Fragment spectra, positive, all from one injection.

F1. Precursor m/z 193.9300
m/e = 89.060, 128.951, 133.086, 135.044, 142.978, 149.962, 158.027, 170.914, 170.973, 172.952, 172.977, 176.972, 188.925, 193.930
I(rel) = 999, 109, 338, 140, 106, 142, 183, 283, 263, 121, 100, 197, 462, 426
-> Likely inorganic or metal-containing ion. Estimated probability 0.80. RT = 36 s

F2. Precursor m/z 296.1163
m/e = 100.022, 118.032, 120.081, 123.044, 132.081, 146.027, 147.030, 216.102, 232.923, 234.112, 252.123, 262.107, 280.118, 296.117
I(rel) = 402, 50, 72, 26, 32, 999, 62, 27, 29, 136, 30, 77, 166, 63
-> Fragments with one fitting formula: 120.081 C8H10N+. Tentative formulas, best first: C11H22NO6S+ 0.17. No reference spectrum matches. RT = 37 s

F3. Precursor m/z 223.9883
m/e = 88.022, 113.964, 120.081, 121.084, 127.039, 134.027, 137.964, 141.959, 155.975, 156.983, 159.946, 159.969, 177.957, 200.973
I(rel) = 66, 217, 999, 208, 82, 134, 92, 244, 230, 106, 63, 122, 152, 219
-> Likely inorganic or metal-containing ion. Estimated probability 0.80. RT = 37 s

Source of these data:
Species: Homo sapiens
MS platform: Q Exactive
Study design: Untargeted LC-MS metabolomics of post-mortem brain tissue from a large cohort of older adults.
This injection: material: brain tissue
Title: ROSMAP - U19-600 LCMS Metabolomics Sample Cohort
